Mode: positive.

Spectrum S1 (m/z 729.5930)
184.0747(1.00) C5H15NO4P+
711.6633(0.16)
Identity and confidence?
C41H82N2O6P+; most likely C41H81N2O6P as [M+H]+. No structure assigned. Likely class: Sphingolipids. Estimated probability 0.88. Eluted at 18.7 min.

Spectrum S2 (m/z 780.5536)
146.9825(0.90) C2H5NaO4P+
465.2397(0.06) C23H39NaO6P+
575.5062(0.50)
597.4883(1.00)
721.4816(0.29) C39H71NaO8P+
780.5560(0.10) precursor
What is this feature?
C42H80NNaO8P+; most likely C42H80NO8P as [M+Na]+. No structure assigned. Likely class: Glycerophospholipids. Estimated probability 0.83. Eluted at 18.8 min.

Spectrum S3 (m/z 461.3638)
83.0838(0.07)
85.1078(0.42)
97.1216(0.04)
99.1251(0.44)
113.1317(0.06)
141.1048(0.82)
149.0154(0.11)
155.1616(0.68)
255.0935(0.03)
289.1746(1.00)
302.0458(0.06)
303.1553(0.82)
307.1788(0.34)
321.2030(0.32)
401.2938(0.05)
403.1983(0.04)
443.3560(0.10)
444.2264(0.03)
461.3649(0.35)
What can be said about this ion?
Composition C29H49O4+; not identified further. A better scan would help confirm this. Much of the strong signal is not assigned to this ion. Eluted at 18.9 min.

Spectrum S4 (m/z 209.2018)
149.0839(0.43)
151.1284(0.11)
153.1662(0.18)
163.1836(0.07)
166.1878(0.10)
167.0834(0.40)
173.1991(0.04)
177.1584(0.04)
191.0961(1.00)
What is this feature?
Composition C13H25N2+; not identified further. A better scan would help confirm this. Eluted at 19.0 min.

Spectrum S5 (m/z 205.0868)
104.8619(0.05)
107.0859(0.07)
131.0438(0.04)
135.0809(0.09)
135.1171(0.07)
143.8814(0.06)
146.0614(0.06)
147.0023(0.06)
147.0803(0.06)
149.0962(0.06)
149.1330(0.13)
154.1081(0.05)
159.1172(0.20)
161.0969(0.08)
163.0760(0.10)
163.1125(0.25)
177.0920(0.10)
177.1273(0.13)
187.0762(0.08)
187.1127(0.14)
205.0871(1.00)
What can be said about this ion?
Tentative composition C12H13O3+. A better scan would help confirm this. Eluted at 19.1 min.

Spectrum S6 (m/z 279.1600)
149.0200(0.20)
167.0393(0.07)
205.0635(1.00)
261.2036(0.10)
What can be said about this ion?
Composition C16H23O4+; not identified further. A better scan would help confirm this. Much of the strong signal is not assigned to this ion. Eluted at 19.3 min.

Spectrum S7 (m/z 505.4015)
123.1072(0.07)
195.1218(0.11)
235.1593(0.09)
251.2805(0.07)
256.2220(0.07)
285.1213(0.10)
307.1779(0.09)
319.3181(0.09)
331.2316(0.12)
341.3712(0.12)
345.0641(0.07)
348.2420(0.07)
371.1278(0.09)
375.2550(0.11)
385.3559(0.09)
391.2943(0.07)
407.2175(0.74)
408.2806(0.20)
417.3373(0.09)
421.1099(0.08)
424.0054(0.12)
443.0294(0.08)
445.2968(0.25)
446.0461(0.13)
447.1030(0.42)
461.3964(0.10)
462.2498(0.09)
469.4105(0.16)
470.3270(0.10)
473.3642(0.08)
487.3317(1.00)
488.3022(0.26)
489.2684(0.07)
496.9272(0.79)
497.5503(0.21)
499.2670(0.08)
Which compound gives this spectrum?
Tentative composition C30H53N2O4+. A better scan would help confirm this. Eluted at 19.3 min.

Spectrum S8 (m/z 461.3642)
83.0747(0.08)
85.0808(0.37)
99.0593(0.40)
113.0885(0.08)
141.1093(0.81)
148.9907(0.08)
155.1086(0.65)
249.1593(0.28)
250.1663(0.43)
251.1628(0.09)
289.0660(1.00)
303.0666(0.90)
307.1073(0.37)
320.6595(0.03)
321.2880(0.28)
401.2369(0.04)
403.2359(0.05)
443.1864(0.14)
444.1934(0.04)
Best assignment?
Composition C29H49O4+; not identified further. A better scan would help confirm this. Much of the strong signal is not assigned to this ion. Eluted at 19.4 min.

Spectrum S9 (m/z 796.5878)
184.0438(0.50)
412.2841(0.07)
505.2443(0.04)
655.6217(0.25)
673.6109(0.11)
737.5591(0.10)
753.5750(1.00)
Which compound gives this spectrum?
Composition C45H83NO8P+; not identified further. A better scan would help confirm this. Eluted at 19.6 min.

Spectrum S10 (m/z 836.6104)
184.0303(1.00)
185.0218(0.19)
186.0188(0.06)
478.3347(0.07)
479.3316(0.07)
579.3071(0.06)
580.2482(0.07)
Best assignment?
Tentative composition C48H85NO8P+. What was isolated is the M+2 isotope of that ion. Eluted at 20.0 min.

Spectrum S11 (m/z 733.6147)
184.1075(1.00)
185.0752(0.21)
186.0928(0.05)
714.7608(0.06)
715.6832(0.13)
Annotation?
Tentative composition C42H86O7P+. A better scan would help confirm this. Much of the strong signal is not assigned to this ion. Eluted at 20.1 min.

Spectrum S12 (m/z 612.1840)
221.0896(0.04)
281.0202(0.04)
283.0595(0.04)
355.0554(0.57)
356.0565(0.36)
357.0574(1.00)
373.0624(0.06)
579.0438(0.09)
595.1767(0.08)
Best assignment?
Likely siloxane background ion. A better scan would help confirm this. Estimated probability 0.93. Eluted at 20.3 min.

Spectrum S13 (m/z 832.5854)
146.9825(0.38) C2H5NaO4P+
341.3063(0.07) C21H41O3+
489.2403(0.04) C25H39NaO6P+
627.5379(0.16)
649.5190(1.00)
650.5266(0.05)
773.5131(0.17) C43H75NaO8P+
832.5879(0.04) precursor
Annotation?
Tentatively the lipid PC 38:4 (C46H84NO8P, [M+Na]+). Estimated probability 0.50. Eluted at 20.4 min.

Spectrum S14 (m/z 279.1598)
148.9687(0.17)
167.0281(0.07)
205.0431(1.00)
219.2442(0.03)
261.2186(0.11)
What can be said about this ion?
Composition C16H23O4+; not identified further. A better scan would help confirm this. Much of the strong signal is not assigned to this ion. Eluted at 20.5 min.

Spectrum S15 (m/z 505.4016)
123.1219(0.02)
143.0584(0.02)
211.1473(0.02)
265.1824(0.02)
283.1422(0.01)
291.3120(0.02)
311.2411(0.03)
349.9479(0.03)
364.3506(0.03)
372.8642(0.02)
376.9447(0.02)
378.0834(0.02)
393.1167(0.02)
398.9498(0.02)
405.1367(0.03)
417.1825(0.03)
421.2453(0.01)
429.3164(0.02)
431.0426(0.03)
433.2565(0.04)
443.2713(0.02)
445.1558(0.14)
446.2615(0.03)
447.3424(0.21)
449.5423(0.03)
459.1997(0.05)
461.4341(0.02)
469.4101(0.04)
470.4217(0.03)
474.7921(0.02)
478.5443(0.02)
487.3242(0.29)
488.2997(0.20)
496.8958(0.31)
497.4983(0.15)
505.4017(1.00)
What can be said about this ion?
Tentative composition C30H53N2O4+. A better scan would help confirm this. Eluted at 20.6 min.

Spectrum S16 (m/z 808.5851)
146.9825(1.00) C2H5NaO4P+
184.0743(0.03)
465.2398(0.07) C23H39NaO6P+
603.5380(0.54) C39H71O4+
625.5198(0.98)
749.5128(0.23) C41H75NaO8P+
808.5870(0.07) precursor
Identity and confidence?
Composition C44H84NNaO8P+; not identified further. Likely class: Glycerophospholipids. Estimated probability 0.95. Eluted at 20.7 min.

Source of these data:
Organism or sample type: Homo sapiens
Mass spectrometer: LTQ Velos ETD
Clinical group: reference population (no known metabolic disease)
Material: cerebrospinal fluid
Method: lipidomics LC-MS/MS positive mode
Title: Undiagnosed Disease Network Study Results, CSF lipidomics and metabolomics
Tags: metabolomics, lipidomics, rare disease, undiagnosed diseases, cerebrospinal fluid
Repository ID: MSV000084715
